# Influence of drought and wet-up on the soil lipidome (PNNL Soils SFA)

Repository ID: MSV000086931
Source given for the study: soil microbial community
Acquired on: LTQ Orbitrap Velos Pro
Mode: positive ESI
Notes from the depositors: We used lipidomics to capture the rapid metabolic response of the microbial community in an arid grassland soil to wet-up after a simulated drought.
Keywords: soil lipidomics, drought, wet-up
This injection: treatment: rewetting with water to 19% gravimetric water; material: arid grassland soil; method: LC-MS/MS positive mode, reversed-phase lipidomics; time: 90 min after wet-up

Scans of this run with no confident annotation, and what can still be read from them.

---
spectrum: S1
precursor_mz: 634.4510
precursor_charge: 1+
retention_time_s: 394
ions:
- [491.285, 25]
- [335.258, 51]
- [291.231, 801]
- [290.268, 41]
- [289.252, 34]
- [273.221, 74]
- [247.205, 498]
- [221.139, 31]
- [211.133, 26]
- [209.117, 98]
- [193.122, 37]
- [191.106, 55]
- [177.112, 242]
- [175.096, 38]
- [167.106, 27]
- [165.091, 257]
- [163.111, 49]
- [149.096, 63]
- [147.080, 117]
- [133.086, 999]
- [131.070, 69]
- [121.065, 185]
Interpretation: Tentatively Nonoxynol-9, CCCCCCCCCc1ccc(OCCOCCOCCOCCOCCOCCOCCOCCOCCO)cc1 (C33H60O10, [M+NH4]+). (p = 0.52).
Peak assignments: 335.258 C21H35O3+ | 291.231 C19H31O2+ | 290.268 C16H36NO3+ | 273.221 C19H29O+ | 247.205 C17H27O+ | 209.117 C12H17O3+ | 191.106 C12H15O2+ | 177.112 C8H17O4+ | 165.091 C10H13O2+ | 163.111 C11H15O+ | 149.096 C10H13O+ | 147.080 C10H11O+ | 133.086 C6H13O3+ | 131.070 C6H11O3+ | 121.065 C8H9O+
Chance of each structure for C33H60O10 [M+NH4]+: Nonoxynol-9, CCCCCCCCCc1ccc(OCCOCCOCCOCCOCCOCCOCCOCCOCCO)cc1, p=0.52 | CCC(C)CCC(CC)c1ccc(OCCOCCOCCOCCOCCOCCOCCOCCOCCO)cc1, p=0.07 | CCC(C)CC(C)(CC)c1ccc(OCCOCCOCCOCCOCCOCCOCCOCCOCCO)cc1, p=0.06 | CCCCCCC(C)(C)c1ccc(OCCOCCOCCOCCOCCOCCOCCOCCOCCO)cc1, p=0.05 | something else, p=0.30

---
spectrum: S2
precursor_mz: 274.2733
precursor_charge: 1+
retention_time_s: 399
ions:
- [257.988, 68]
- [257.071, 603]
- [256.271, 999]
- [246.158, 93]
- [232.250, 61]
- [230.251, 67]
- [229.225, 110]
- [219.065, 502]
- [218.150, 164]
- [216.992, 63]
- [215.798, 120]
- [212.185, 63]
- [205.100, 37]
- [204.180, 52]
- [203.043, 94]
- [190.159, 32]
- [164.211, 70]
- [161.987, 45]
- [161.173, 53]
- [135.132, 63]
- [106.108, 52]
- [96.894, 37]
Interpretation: Ion formula probably C16H36NO2+. Some main peaks are unassigned, so the spectrum may be mixed.

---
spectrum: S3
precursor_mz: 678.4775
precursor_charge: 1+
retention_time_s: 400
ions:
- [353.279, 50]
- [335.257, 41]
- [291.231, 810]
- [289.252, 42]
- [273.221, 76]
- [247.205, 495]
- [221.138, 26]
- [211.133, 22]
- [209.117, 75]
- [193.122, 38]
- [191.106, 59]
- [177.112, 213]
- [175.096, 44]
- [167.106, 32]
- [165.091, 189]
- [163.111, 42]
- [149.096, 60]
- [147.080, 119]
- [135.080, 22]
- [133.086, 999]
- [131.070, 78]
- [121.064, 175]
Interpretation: Tentatively CCCCCCCCCc1ccc(OCCOCCOCCOCCOCCOCCOCCOCCOCCOCCO)cc1 or a related isomer (C35H64O11, [M+NH4]+). (p = 0.53).
Peak assignments: 335.257 C21H35O3+ | 291.231 C19H31O2+ | 289.252 C20H33O+ | 273.221 C19H29O+ | 247.205 C17H27O+ | 209.117 C12H17O3+ | 191.106 C12H15O2+ | 177.112 C8H17O4+ | 175.096 C8H15O4+ | 165.091 C10H13O2+ | 163.111 C11H15O+ | 149.096 C10H13O+ | 147.080 C10H11O+ | 133.086 C6H13O3+ | 131.070 C6H11O3+ | 121.064 C8H9O+
Chance of each structure for C35H64O11 [M+NH4]+: CCCCCCCCCc1ccc(OCCOCCOCCOCCOCCOCCOCCOCCOCCOCCO)cc1, p=0.34 | CC(C)CC(C)CC(C)c1ccc(OCCOCCOCCOCCOCCOCCOCCOCCOCCOCCO)cc1, p=0.06 | CCC(C)CCC(CC)c1ccc(OCCOCCOCCOCCOCCOCCOCCOCCOCCOCCO)cc1, p=0.06 | CCCCCCC(C)(C)c1ccc(OCCOCCOCCOCCOCCOCCOCCOCCOCCOCCO)cc1, p=0.04 | CC(C)CCCCCCc1ccc(OCCOCCOCCOCCOCCOCCOCCOCCOCCOCCO)cc1, p=0.03 | something else, p=0.47

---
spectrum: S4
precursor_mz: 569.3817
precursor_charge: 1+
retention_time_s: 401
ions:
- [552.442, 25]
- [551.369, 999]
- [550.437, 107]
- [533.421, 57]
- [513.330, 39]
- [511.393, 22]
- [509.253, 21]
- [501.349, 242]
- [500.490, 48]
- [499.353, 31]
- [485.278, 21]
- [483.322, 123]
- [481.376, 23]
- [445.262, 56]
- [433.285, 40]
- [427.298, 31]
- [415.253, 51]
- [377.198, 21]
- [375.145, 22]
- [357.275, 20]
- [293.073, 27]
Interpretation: Ion formula probably C35H53O6+.

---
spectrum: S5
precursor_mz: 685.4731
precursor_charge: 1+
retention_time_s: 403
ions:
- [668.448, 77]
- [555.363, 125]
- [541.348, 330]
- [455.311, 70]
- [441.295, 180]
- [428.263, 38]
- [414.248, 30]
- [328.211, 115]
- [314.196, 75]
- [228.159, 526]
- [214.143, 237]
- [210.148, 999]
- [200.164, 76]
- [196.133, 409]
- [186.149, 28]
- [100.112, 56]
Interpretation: C35H65N4O9+; most likely C35H61N3O9 as [M+NH4]+. No structure assigned. (p = 0.98).
Peak assignments: 668.448 C35H62N3O9+ loss of NH3 | 555.363 C29H51N2O8+ | 541.348 C28H49N2O8+ | 455.311 C24H43N2O6+ | 441.295 C23H41N2O6+ | 328.211 C17H30NO5+ | 314.196 C16H28NO5+ | 228.159 C12H22NO3+ | 214.143 C11H20NO3+ | 210.148 C12H20NO2+ | 200.164 C11H22NO2+ | 196.133 C11H18NO2+ | 100.112 C6H14N+
Chance of each structure for C35H61N3O9 [M+NH4]+: Enniatin A1, CCC(C)C1C(=O)OC(C(C)C)C(=O)N(C)C(C(C)CC)C(=O)OC(C(C)C)C(=O)N(C)C(C(C)C)C(=O)OC(C(C)C)C(=O)N1C, p=0.10 | CCC(C)C1C(=O)OC(C(C)C)C(=O)N(C)C(CC(C)C)C(=O)OC(C(C)C)C(=O)N(C)C(C(C)C)C(=O)OC(C(C)C)C(=O)N1C, p=0.03 | something else, p=0.87

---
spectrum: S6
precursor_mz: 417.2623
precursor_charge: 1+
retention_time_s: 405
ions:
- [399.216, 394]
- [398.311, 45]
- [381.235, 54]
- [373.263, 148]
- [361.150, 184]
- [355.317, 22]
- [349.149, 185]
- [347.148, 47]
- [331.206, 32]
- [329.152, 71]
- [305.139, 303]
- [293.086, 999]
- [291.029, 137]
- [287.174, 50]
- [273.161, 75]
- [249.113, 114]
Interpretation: The ion is C25H37O5+. A better scan would help confirm this. Some main peaks are unassigned, so the spectrum may be mixed.

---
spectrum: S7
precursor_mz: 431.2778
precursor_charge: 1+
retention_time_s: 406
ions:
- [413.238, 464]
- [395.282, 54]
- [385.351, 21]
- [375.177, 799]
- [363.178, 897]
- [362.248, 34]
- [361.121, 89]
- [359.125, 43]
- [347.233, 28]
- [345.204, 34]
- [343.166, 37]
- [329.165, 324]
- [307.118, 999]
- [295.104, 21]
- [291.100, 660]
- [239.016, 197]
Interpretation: The ion is C26H39O5+. A better scan would help confirm this. Some main peaks are unassigned, so the spectrum may be mixed.

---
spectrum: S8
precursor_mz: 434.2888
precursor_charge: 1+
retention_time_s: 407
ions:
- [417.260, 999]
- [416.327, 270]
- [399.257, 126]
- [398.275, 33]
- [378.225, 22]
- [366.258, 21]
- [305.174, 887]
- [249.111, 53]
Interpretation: Ion formula probably C25H40NO5+. A better scan would help confirm this.

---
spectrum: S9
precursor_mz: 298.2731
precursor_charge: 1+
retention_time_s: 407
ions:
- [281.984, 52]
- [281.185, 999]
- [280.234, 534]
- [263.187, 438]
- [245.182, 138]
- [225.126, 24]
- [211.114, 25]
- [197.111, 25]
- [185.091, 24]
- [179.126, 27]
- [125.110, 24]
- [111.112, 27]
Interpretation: The ion is C18H36NO2+. A better scan would help confirm this. Some main peaks are unassigned, so the spectrum may be mixed.

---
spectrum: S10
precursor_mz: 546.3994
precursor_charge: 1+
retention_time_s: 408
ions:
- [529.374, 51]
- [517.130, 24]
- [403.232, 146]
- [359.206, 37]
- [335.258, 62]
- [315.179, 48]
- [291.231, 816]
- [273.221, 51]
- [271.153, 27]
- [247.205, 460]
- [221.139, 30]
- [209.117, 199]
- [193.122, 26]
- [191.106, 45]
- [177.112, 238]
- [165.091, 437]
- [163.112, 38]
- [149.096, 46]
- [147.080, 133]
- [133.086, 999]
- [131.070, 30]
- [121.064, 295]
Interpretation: Tentatively CCCCCCCCCc1ccc(OCCOCCOCCOCCOCCOCCOCCO)cc1 or a related isomer (C29H52O8, [M+NH4]+). (p = 0.51).
Peak assignments: 403.232 C20H35O8+ | 315.179 C16H27O6+ | 291.231 C19H31O2+ | 273.221 C19H29O+ | 247.205 C17H27O+ | 209.117 C12H17O3+ | 191.106 C12H15O2+ | 165.091 C10H13O2+ | 149.096 C10H13O+ | 147.080 C10H11O+ | 121.064 C8H9O+
Chance of each structure for C29H52O8 [M+NH4]+: CCCCCCCCCc1ccc(OCCOCCOCCOCCOCCOCCOCCO)cc1, p=0.21 | CCCCCCC(C)(C)c1ccc(OCCOCCOCCOCCOCCOCCOCCO)cc1, p=0.17 | something else, p=0.62

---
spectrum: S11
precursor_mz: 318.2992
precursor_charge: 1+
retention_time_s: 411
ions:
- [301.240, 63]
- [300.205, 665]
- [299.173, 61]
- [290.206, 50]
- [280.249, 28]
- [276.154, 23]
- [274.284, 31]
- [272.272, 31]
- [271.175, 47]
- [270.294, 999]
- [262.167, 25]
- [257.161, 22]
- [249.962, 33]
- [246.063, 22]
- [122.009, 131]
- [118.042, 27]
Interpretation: Ion formula probably C18H40NO3+.

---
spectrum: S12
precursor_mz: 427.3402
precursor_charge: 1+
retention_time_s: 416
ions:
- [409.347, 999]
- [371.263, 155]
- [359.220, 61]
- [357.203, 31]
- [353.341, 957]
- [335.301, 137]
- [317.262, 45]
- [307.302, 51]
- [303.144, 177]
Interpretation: Ion formula probably C25H47O5+. A better scan would help confirm this. Some main peaks are unassigned, so the spectrum may be mixed.

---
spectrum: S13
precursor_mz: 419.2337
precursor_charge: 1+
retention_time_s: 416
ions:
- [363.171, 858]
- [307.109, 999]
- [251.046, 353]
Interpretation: Tentatively CC(C)(C)c1ccc(OP(=O)(O)Oc2ccccc2C(C)(C)C)c(C(C)(C)C)c1 or a related isomer (C24H35O4P, [M+H]+). (p = 0.50).
Peak assignments: 363.171 C20H28O4P+ loss of C4H8 | 307.109 C16H20O4P+ | 251.046 C12H12O4P+
Chance of each structure for C24H35O4P [M+H]+: CC(C)(C)c1ccc(OP(=O)(O)Oc2ccccc2C(C)(C)C)c(C(C)(C)C)c1, p=0.22 | CC(C)(C)c1ccc(OP(=O)(O)Oc2ccc(C(C)(C)C)cc2C(C)(C)C)cc1 (in silico), p=0.05 | something else, p=0.73

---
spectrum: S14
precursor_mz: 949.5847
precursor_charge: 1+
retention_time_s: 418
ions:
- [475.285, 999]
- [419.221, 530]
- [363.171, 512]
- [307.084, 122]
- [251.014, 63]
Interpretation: Ion formula probably C56H87O8P2+. A better scan would help confirm this. (p = 0.74).
Peak assignments: 475.285 C31H39O4+ | 419.221 C27H31O4+ | 363.171 C20H28O4P+ | 307.084 C12H21O5P2+
Chance of each structure for C28H43O4P [2M+H]+: bis(2,4-ditert-butylphenyl) hydrogen phosphate, CC(C)(C)c1ccc(OP(=O)(O)Oc2ccc(C(C)(C)C)cc2C(C)(C)C)c(C(C)(C)C)c1, p=0.29 | bis(2,6-ditert-butylphenyl) hydrogen phosphate, CC(C)(C)c1cccc(C(C)(C)C)c1OP(=O)(O)Oc1c(C(C)(C)C)cccc1C(C)(C)C, p=0.03 | something else, p=0.68

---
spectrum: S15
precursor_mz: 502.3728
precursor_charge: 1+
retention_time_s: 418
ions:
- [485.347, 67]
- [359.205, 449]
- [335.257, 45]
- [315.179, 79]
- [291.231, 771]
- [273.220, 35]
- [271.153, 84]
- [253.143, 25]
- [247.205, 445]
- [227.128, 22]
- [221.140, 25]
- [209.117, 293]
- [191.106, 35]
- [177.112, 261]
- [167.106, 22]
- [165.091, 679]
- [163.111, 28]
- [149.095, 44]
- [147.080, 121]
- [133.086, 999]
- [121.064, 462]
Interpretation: Tentatively CCCCCCCCCc1ccc(OCCOCCOCCOCCOCCOCCO)cc1 or a related isomer (C27H48O7, [M+NH4]+). (p = 0.52).
Peak assignments: 485.347 C27H49O7+ loss of NH3 | 359.205 C18H31O7+ | 315.179 C16H27O6+ | 271.153 C14H23O5+ | 247.205 C17H27O+ | 209.117 C12H17O3+ | 165.091 C10H13O2+ | 149.095 C10H13O+ | 147.080 C10H11O+ | 121.064 C8H9O+
Chance of each structure for C27H48O7 [M+NH4]+: CCCCCCCCCc1ccc(OCCOCCOCCOCCOCCOCCO)cc1, p=0.37 | CCCCCCC(C)(C)c1ccc(OCCOCCOCCOCCOCCOCCO)cc1, p=0.29 | CCC(C)CCC(CC)c1ccc(OCCOCCOCCOCCOCCOCCO)cc1, p=0.04 | something else, p=0.30

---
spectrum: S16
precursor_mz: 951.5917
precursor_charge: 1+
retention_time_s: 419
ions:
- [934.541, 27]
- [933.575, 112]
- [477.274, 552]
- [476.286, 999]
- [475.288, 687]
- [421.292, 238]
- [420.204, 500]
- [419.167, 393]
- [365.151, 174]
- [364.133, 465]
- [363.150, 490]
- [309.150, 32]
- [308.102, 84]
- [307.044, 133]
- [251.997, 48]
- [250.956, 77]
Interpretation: Ion formula probably C56H87O8P2+. The selected precursor is its M+2 isotope peak. (p = 0.61)

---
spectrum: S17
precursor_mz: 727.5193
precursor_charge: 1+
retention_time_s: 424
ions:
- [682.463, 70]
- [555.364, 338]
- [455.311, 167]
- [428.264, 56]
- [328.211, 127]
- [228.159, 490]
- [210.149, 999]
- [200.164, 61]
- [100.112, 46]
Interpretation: Ion formula probably C38H71N4O9+. (p = 0.59).
Peak assignments: 682.463 C36H64N3O9+ loss of C2H7N | 555.364 C29H51N2O8+ | 455.311 C24H43N2O6+ | 428.264 C22H38NO7+ | 328.211 C17H30NO5+ | 228.159 C12H22NO3+ | 210.149 C12H20NO2+ | 200.164 C11H22NO2+ | 100.112 C6H14N+

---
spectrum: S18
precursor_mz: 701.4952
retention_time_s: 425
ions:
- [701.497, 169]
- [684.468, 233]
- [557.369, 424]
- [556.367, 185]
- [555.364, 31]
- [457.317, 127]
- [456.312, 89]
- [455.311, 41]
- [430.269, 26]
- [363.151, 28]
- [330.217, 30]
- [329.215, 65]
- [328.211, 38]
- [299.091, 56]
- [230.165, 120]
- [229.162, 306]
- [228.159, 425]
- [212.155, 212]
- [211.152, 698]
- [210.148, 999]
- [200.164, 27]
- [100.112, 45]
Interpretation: Ion formula probably C36H67N4O9+. The selected precursor is its M+2 isotope peak.

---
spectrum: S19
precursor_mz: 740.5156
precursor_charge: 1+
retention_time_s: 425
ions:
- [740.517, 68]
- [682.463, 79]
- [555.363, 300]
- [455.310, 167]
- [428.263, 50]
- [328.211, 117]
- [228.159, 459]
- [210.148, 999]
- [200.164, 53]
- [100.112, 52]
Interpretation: Ion formula probably C38H70N5O9+. Another ion of the same compound would help confirm this. (p = 0.69).
Peak assignments: 740.517 C38H70N5O9+ precursor | 682.463 C36H64N3O9+ loss of C2H6N2 | 555.363 C29H51N2O8+ | 455.310 C24H43N2O6+ | 428.263 C22H38NO7+ | 228.159 C12H22NO3+ | 210.148 C12H20NO2+ | 200.164 C11H22NO2+ | 100.112 C6H14N+

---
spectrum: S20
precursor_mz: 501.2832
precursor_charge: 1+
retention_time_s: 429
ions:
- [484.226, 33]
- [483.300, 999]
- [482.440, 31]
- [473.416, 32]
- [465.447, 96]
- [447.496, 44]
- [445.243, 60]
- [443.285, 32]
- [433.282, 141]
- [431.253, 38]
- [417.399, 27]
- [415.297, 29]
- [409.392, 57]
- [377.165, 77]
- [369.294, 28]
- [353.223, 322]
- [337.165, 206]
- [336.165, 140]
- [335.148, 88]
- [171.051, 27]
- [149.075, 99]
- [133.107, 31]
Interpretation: Ion formula probably C29H41O7+. A better scan would help confirm this. Some main peaks are unassigned, so the spectrum may be mixed.

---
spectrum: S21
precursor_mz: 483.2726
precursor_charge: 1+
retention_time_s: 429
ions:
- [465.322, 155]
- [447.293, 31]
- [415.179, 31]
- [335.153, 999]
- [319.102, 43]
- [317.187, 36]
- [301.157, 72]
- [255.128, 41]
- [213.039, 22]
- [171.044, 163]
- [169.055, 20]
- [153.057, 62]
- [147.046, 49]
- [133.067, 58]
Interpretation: Ion formula probably C29H39O6+. Another ion of the same compound would help confirm this. Some main peaks are unassigned, so the spectrum may be mixed.

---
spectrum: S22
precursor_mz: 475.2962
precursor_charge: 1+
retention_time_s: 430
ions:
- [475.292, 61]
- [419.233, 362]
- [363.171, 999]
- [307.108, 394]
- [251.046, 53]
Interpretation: Tentatively bis(2,4-ditert-butylphenyl) hydrogen phosphate, CC(C)(C)c1ccc(OP(=O)(O)Oc2ccc(C(C)(C)C)cc2C(C)(C)C)c(C(C)(C)C)c1 (C28H43O4P, [M+H]+). Class: Organic phosphoric acids and derivatives. (p = 0.59).
Peak assignments: 475.292 C28H44O4P+ precursor | 419.233 C24H36O4P+ loss of C4H8 | 363.171 C20H28O4P+ | 307.108 C16H20O4P+ | 251.046 C12H12O4P+
Chance of each structure for C28H43O4P [M+H]+: bis(2,4-ditert-butylphenyl) hydrogen phosphate, CC(C)(C)c1ccc(OP(=O)(O)Oc2ccc(C(C)(C)C)cc2C(C)(C)C)c(C(C)(C)C)c1, p=0.59 | something else, p=0.41
